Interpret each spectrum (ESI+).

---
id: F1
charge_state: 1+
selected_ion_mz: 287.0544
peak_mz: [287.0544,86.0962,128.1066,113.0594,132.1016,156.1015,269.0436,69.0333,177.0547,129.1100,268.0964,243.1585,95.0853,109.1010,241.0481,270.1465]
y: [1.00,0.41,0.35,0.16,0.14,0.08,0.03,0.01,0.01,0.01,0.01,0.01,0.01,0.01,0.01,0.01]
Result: Small ions: 132.1016 C6H14NO2+, 113.0594 C6H9O2+, 86.0962 C5H12N+. It comes off at 243 s.

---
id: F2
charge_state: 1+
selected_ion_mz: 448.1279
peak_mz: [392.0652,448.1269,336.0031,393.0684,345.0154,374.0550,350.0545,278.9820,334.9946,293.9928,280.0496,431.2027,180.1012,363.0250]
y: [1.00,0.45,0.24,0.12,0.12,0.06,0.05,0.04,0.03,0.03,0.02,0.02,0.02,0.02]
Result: Likely metal adduct ion. Confidence 0.50. It comes off at 244 s.

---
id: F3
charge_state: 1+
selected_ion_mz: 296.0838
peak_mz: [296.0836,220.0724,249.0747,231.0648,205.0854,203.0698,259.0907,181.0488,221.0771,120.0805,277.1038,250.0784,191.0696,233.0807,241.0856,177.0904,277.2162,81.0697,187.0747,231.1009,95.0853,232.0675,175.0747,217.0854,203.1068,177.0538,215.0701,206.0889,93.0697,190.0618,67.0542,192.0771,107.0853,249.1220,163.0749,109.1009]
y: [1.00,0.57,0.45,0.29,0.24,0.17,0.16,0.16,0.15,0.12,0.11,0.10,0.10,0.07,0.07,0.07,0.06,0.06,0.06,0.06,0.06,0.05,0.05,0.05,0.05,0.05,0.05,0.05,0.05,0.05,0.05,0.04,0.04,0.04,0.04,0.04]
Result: Small ions: 95.0853 C7H11+, 93.0697 C7H9+, 81.0697 C6H9+, 67.0542 C5H7+. It comes off at 244 s.

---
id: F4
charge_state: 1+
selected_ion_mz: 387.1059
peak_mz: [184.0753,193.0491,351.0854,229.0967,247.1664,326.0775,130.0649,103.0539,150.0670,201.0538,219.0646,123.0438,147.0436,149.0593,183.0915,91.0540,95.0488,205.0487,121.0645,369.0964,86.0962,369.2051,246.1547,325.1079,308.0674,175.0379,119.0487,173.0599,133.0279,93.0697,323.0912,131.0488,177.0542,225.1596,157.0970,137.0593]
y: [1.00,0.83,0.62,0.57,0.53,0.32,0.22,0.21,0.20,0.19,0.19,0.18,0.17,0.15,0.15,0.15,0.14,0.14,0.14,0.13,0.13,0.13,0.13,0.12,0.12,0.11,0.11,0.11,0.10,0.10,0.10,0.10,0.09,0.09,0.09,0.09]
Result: Mass differences fit H2O to 369.0964, 2 H2O to 351.0854. Small ions: 157.0970 C7H13N2O2+, 130.0649 C9H8N+, 123.0438 C7H7O2+, 121.0645 C8H9O+, 103.0539 C8H7+, 95.0488 C6H7O+, 93.0697 C7H9+, 91.0540 C7H7+, 86.0962 C5H12N+. It comes off at 245 s.

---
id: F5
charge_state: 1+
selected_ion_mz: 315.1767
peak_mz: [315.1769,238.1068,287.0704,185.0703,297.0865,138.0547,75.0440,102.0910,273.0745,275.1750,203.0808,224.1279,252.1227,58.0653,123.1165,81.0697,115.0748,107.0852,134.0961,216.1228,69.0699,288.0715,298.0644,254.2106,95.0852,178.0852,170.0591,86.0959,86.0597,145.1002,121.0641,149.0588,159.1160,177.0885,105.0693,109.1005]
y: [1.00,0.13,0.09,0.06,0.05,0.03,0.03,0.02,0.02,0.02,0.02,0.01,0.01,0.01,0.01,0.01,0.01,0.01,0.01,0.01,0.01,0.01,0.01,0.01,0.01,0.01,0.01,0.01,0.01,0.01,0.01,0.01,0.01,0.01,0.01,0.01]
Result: Best ion formula, uncertain: C14H28NaO6+. Another ion of the same compound would help confirm this. It comes off at 246 s.

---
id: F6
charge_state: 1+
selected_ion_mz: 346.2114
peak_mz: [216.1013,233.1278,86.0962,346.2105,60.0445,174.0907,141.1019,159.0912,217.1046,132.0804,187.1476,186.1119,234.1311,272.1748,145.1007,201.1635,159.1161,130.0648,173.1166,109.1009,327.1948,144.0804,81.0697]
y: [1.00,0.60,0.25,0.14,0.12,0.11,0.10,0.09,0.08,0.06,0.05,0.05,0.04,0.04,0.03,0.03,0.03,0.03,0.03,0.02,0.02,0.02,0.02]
ion: ["C13H14NO2+","C13H17N2O2+","C5H12N+","precursor","C2H6NO+","C11H12NO+","C7H13N2O+","C10H11N2+",null,"C9H10N+","C14H19+","C9H16NO3+",null,null,null,null,null,null,null,null,null,null,null]
Result: [M+H]+ of C19H27N3O3; a weak lead is CCOC(=O)C(Cc1c[nH]c2ccccc12)NC(=O)C(N)CC(C)C or something close to it. Confidence 0.58. It comes off at 246 s.
Candidates for C19H27N3O3 [M+H]+, with the chance of each: CCOC(=O)C(Cc1c[nH]c2ccccc12)NC(=O)C(N)CC(C)C 58%; something else 42%

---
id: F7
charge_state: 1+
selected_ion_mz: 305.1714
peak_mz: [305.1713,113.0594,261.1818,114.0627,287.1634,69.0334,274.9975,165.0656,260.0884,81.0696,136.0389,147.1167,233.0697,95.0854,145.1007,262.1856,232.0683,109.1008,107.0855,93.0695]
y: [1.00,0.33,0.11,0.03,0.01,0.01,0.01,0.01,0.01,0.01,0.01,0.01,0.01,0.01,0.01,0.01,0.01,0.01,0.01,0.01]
ion: ["precursor","C6H9O2+","C15H26NaO2+",null,null,"C4H5O+",null,null,null,null,null,null,null,null,null,null,null,null,null,null]
Result: Best ion formula, uncertain: C16H26NaO4+. Confidence 0.68. It comes off at 246 s.

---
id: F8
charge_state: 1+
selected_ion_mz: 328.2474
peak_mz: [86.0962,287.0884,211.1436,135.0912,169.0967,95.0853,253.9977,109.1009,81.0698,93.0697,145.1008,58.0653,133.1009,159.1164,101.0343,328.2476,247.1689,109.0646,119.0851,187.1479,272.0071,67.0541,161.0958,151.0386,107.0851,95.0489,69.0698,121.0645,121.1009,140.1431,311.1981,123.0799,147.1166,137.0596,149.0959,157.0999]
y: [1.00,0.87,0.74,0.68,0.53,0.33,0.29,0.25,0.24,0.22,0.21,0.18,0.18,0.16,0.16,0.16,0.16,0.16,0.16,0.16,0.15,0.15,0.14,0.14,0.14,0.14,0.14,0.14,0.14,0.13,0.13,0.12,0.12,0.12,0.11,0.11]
ion: [null,null,null,null,null,"C7H11+",null,"C8H13+","C6H9+","C7H9+","C11H13+",null,"C10H13+","C12H15+",null,"precursor","C16H23O2+","C7H9O+","C9H11+",null,null,"C5H7+","C11H13O+","C8H7O3+","C8H11+","C6H7O+","C5H9+","C8H9O+",null,null,null,"C8H11O+","C11H15+","C8H9O2+","C10H13O+","C12H13+"]
Result: Best ion formula, uncertain: C18H34NO4+. Confidence 0.81. It comes off at 247 s.

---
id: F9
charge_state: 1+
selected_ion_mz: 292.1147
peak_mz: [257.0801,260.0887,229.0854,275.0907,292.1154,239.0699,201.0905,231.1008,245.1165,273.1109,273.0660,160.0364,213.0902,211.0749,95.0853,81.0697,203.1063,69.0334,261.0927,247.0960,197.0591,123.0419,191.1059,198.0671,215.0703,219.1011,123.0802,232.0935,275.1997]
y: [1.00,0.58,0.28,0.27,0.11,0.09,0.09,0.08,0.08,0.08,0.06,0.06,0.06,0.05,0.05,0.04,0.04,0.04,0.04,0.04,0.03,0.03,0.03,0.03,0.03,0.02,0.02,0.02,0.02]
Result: Ion formula C13H19NNaO5+; adduct and structure open. This scan alone may not settle the call. It comes off at 247 s.

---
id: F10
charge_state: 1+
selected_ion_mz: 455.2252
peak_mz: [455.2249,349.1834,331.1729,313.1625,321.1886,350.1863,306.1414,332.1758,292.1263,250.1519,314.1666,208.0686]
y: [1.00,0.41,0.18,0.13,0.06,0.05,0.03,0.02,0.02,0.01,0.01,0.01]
ion: ["precursor","C15H26N4NaO4+","C15H24N4NaO3+","C15H22N4NaO2+","C14H26N4NaO3+",null,"C13H21N3NaO4+",null,null,null,null,null]
Result: [M+Na]+ of C22H32N4O5; a weak lead is CC(C)CC1NC(=O)C(C)N(C)C(=O)CNC(=O)C(C(O)c2ccccc2)N(C)C1=O or something close to it. Confidence 0.52. It comes off at 248 s.
Candidates for C22H32N4O5 [M+Na]+, with the chance of each: CC(C)CC1NC(=O)C(C)N(C)C(=O)CNC(=O)C(C(O)c2ccccc2)N(C)C1=O 52%; something else 48%

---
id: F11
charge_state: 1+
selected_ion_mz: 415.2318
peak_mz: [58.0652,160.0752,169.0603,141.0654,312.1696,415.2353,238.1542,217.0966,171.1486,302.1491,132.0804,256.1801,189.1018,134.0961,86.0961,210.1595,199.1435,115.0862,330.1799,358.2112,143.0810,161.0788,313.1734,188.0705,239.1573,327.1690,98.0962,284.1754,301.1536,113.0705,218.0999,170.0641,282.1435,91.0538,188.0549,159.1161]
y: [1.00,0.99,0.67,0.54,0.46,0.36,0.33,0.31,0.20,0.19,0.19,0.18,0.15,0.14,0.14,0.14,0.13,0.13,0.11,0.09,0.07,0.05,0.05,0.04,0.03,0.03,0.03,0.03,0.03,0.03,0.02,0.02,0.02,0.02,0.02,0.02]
ion: ["C3H8N+","C10H10NO+","C7H9N2O3+","C6H9N2O2+","C18H22N3O2+","precursor","C12H20N3O2+","C12H13N2O2+","C9H19N2O+","C16H20N3O3+","C9H10N+","C16H22N3+","C11H13N2O+","C9H12N+","C5H12N+","C11H20N3O+","C10H19N2O2+","C5H11N2O+","C18H24N3O3+","C20H28N3O3+","C6H11N2O2+",null,null,"C11H10NO2+",null,null,null,null,null,null,null,null,null,null,null,null]
Result: [M+H]+ of C22H30N4O4; a weak lead is Tentoxin, CC(C)CC1NC(=O)C(C)N(C)C(=O)CNC(=O)C(=Cc2ccccc2)N(C)C1=O or something close to it. Likely class: Carboxylic acids and derivatives. Confidence 0.67. It comes off at 249 s.
Candidates for C22H30N4O4 [M+H]+, with the chance of each: Tentoxin, CC(C)CC1NC(=O)C(C)N(C)C(=O)CNC(=O)C(=Cc2ccccc2)N(C)C1=O 67%; something else 33%

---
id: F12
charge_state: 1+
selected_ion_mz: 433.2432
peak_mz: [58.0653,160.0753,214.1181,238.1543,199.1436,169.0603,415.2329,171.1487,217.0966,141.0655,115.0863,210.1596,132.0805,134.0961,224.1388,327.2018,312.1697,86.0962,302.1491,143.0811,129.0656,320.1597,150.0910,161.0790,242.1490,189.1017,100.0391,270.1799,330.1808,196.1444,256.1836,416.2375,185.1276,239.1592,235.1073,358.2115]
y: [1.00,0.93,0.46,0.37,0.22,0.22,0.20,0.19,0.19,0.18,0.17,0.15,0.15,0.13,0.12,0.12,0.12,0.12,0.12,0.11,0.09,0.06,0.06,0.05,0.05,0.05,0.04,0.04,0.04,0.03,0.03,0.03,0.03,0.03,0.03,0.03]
ion: ["C3H8N+","C10H10NO+","C9H16N3O3+","C12H20N3O2+","C10H19N2O2+","C7H9N2O3+","C22H31N4O4+","C9H19N2O+","C12H13N2O2+","C6H9N2O2+","C5H11N2O+","C11H20N3O+","C9H10N+","C9H12N+","C11H18N3O2+","C15H27N4O4+","C18H22N3O2+","C5H12N+","C16H20N3O3+","C6H11N2O2+","C5H9N2O2+","C16H22N3O4+","C9H12NO+",null,"C11H20N3O3+","C11H13N2O+","C4H6NO2+","C13H24N3O3+",null,null,null,null,null,null,null,null]
Result: [M+H]+ of C22H32N4O5; a weak lead is CC(C)CC1NC(=O)C(C)N(C)C(=O)CNC(=O)C(C(O)c2ccccc2)N(C)C1=O or something close to it. Confidence 0.66. It comes off at 249 s.
Candidates for C22H32N4O5 [M+H]+, with the chance of each: CC(C)CC1NC(=O)C(C)N(C)C(=O)CNC(=O)C(C(O)c2ccccc2)N(C)C1=O 66%; something else 34%

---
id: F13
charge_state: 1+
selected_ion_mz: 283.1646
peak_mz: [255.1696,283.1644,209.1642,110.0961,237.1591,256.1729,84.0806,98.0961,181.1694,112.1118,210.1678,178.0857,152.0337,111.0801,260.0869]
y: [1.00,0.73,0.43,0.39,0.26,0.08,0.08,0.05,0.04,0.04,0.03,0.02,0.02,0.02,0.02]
ion: ["C13H23N2O3+","precursor","C12H21N2O+","C7H12N+","C13H21N2O2+",null,"C5H10N+","C6H12N+","C11H21N2+","C7H14N+",null,null,null,null,null]
Result: C14H23N2O4+; most likely C14H22N2O4 as [M+H]+. No structure assigned. Likely class: Carboxylic acids and derivatives. Confidence 0.86. It comes off at 249 s.

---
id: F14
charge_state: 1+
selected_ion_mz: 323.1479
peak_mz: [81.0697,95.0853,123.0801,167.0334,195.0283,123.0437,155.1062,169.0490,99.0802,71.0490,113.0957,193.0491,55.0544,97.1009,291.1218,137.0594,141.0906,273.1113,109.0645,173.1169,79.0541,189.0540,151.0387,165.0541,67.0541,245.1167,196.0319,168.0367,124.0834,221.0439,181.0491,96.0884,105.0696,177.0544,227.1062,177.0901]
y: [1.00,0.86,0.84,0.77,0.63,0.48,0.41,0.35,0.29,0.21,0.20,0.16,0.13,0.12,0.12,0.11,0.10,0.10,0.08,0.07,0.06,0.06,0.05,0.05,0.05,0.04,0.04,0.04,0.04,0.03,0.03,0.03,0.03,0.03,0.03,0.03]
ion: ["C6H9+","C7H11+","C8H11O+","C8H7O4+","C9H7O5+","C7H7O2+","C9H15O2+","C8H9O4+","C6H11O+","C4H7O+","C7H13O+","C10H9O4+","C4H7+","C7H13+","C16H19O5+","C8H9O2+","C8H13O2+","C16H17O4+","C7H9O+","C9H17O3+","C6H7+","C11H9O3+","C8H7O3+","C9H9O3+","C5H7+","C15H17O3+",null,null,null,null,null,null,null,null,null,null]
Result: Tentatively COC1CCCC(C)OC(=O)Cc2cc(O)cc(O)c2C(=O)C1 (C17H22O6, [M+H]+). Confidence 0.58. It comes off at 250 s.
Candidates for C17H22O6 [M+H]+, with the chance of each: COC1CCCC(C)OC(=O)Cc2cc(O)cc(O)c2C(=O)C1 58%; COC1CCC(=O)c2c(O)cc(O)cc2CC(=O)OC(C)CC1 5%; something else 37%

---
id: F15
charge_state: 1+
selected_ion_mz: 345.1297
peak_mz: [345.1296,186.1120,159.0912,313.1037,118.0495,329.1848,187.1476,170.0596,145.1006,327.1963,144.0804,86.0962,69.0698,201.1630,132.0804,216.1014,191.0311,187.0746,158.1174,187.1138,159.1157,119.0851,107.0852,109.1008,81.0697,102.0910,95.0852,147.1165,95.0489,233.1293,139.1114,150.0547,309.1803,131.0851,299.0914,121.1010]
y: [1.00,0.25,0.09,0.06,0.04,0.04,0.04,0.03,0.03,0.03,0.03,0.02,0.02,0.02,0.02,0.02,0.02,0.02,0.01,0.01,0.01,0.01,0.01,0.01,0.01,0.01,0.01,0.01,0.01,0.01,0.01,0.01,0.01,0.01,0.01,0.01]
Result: Best ion formula, uncertain: C17H22NaO6+. This scan alone may not settle the call. It comes off at 251 s.

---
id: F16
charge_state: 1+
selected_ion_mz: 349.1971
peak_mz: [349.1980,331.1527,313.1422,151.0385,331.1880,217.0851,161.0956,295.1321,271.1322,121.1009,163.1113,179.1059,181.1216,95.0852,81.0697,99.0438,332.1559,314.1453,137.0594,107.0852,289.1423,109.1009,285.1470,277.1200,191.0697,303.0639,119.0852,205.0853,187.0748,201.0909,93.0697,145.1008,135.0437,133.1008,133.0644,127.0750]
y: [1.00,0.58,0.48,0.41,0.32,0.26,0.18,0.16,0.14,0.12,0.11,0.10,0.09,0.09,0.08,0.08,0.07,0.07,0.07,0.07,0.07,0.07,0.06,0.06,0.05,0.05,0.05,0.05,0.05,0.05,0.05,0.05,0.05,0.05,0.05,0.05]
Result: C18H30NaO5+; most likely C18H30O5 as [M+Na]+. No structure assigned. It comes off at 252 s.

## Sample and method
Organism: Alternaria
Instrument: Q Exactive
Preparation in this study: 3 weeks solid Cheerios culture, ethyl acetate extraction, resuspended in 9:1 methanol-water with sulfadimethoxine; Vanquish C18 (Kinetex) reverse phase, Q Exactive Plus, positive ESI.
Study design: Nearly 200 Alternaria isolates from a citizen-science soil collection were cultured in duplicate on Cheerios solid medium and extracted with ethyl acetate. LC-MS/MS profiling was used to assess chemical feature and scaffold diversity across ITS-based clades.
Time: 3 weeks
Extract: ethyl acetate
Method: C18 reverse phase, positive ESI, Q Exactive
Material: fungal culture extract
Title: Chemical and Genetic Fungal Diversity
